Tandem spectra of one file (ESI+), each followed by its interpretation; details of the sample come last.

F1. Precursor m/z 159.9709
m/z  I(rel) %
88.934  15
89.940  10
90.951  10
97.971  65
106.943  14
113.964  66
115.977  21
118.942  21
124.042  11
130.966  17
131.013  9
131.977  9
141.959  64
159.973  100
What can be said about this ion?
Reads as inorganic or metal-containing ion. Estimated probability 0.80. Observed at 0.3 min.

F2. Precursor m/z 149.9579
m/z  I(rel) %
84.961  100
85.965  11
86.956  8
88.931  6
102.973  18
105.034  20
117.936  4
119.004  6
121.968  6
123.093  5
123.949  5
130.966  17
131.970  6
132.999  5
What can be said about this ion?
Reads as inorganic or metal-containing ion. Estimated probability 0.80. Observed at 0.4 min.

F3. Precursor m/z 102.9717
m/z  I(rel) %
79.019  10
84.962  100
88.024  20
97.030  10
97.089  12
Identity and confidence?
Mass differences fit H2O to 84.962. Observed at 0.6 min.

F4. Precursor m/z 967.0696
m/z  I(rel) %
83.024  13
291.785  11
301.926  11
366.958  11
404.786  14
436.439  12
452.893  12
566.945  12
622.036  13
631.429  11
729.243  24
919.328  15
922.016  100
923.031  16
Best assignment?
Mass differences fit C2H7N to 922.016. Observed at 0.6 min.

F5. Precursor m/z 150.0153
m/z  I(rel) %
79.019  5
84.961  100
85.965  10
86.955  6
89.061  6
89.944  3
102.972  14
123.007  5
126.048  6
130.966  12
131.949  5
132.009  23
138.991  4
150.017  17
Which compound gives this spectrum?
Reads as inorganic or metal-containing ion. Estimated probability 0.80. Observed at 0.7 min.

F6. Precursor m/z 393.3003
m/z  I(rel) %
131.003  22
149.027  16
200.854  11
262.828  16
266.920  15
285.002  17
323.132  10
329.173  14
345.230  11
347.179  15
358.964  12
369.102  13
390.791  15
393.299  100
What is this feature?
Tentative composition C22H42NaO4+. This ion alone may not settle the call. Some main peaks are unassigned, so the spectrum may be mixed. Observed at 1.0 min.

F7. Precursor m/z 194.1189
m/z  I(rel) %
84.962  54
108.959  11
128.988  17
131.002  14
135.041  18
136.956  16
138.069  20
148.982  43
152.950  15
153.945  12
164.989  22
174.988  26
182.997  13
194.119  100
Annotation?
Tentative composition C11H16NO2+. This spectrum alone may not be enough to confirm it. Some main peaks are unassigned, so the spectrum may be mixed. Observed at 1.0 min.

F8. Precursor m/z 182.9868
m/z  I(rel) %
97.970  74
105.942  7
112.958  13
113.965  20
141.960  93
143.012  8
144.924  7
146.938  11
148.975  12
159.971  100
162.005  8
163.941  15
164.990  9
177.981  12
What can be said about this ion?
Reads as inorganic or metal-containing ion. Estimated probability 0.80. Observed at 1.1 min.

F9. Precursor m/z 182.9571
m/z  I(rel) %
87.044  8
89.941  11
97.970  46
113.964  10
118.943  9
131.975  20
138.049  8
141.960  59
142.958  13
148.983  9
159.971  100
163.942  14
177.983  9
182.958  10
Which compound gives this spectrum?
Reads as inorganic or metal-containing ion. Estimated probability 0.80. Observed at 1.2 min.

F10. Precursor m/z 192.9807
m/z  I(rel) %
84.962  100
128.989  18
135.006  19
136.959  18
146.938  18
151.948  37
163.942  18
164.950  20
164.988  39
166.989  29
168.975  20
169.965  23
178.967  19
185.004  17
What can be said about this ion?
Reads as inorganic or metal-containing ion. Estimated probability 0.65. Observed at 1.3 min.

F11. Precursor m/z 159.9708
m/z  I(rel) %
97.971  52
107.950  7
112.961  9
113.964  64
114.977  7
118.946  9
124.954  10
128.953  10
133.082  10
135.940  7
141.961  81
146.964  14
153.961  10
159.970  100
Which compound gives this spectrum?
Reads as inorganic or metal-containing ion. Estimated probability 0.80. Observed at 2.0 min.

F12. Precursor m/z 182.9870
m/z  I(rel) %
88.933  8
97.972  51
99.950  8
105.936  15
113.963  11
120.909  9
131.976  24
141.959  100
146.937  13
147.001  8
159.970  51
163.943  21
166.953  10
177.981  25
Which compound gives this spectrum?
Reads as inorganic or metal-containing ion. Estimated probability 0.80. Observed at 2.3 min.

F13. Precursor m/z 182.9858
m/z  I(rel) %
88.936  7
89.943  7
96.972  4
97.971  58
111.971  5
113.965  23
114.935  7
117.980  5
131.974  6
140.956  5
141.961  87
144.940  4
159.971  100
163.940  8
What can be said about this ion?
Reads as inorganic or metal-containing ion. Estimated probability 0.80. Observed at 2.7 min.

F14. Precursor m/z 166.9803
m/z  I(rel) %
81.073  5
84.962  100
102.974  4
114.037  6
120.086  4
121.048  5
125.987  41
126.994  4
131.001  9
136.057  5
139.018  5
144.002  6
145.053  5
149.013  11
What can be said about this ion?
Reads as iron adduct ion (FeC6H7O2+). Estimated probability 0.90. Observed at 4.6 min.

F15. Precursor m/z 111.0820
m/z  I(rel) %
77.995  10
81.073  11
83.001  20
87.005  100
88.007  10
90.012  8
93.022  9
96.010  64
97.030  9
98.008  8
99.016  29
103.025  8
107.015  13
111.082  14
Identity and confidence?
Not annotated. Observed at 4.6 min.

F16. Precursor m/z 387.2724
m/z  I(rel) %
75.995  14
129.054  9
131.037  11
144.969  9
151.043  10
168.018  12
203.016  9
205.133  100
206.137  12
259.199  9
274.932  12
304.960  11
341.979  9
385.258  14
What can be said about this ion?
The ion is C20H36N4NaO2+. This scan alone may not settle the call. Estimated probability 0.91. Observed at 4.8 min.
Annotated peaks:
  205.133 = C10H18N2NaO+

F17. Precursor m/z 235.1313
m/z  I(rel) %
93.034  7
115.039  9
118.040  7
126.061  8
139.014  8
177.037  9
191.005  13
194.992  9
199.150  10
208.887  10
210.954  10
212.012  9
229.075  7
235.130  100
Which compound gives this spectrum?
Not annotated. Observed at 5.3 min.

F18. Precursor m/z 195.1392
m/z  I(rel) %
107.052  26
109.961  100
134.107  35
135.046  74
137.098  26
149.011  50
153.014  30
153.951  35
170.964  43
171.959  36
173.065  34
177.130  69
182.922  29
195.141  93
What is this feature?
Mass differences fit H2O to 177.130. Observed at 5.4 min.

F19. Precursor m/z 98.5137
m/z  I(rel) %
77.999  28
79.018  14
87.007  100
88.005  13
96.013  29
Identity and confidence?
Unassigned. Observed at 6.3 min.

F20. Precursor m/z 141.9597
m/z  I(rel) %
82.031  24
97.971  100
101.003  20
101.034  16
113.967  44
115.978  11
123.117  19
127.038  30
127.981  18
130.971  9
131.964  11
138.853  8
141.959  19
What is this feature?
Reads as inorganic or metal-containing ion. This scan alone may not settle the call. Estimated probability 0.54. Observed at 7.4 min.

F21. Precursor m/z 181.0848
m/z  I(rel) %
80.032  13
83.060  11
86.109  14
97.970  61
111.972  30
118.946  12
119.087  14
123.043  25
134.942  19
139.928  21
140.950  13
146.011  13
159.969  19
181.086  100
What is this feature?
Tentative composition C10H13O3+. This spectrum alone may not be enough to confirm it. Some main peaks are unassigned, so the spectrum may be mixed. Observed at 7.9 min.

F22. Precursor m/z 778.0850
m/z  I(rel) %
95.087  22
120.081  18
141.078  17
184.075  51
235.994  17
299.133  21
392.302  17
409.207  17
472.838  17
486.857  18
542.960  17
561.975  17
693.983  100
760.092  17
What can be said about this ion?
No confident match or formula. Observed at 7.9 min.

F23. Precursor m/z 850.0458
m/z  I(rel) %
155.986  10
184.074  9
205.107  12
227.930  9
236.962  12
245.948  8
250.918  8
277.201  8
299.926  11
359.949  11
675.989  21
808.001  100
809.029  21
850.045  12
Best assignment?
Mass differences fit C3H6 to 808.001. Observed at 9.2 min.

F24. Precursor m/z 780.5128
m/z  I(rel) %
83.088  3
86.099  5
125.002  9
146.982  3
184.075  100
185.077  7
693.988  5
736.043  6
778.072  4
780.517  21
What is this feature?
Tentative composition C43H75NO9P+. Observed at 9.2 min.
Annotated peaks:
  184.075 = C5H15NO4P+
  780.517 = C43H75NO9P+ (precursor)

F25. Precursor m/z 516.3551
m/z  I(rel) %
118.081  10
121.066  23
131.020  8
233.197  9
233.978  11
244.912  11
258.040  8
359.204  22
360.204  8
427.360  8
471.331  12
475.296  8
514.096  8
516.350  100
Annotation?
No annotation. Observed at 9.4 min.

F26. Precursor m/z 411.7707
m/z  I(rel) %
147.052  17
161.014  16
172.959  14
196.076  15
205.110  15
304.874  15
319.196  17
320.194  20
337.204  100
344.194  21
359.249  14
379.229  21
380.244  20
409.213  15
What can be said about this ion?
Not annotated. Observed at 9.6 min.

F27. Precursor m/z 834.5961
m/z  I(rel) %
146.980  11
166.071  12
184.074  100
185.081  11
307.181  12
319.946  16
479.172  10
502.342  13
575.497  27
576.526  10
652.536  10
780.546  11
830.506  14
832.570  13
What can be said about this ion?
Tentatively the lipid PC 40:6 (C48H84NO8P, [M+H]+). This scan alone may not settle the call. Estimated probability 0.65. Observed at 9.9 min.
Annotated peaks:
  184.074 = C5H15NO4P+
  307.181 = C17H25NO4+•
  652.536 = C42H70NO4+
  780.546 = C48H77O6P+•

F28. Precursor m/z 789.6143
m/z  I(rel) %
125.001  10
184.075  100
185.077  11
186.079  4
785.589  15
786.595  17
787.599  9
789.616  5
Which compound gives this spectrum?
Tentative composition C43H86N2O8P+. This ion alone may not settle the call. Estimated probability 0.55. Observed at 9.9 min.
Annotated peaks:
  125.001 = C2H6O4P+
  184.075 = C5H15NO4P+
  789.616 = C43H86N2O8P+ (precursor)

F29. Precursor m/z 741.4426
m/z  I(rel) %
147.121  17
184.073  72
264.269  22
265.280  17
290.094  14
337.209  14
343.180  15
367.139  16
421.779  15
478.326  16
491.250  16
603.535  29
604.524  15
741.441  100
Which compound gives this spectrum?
No annotation. Observed at 10.6 min.

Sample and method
MS platform: maXis 4G
This injection: run type: blank
Dataset: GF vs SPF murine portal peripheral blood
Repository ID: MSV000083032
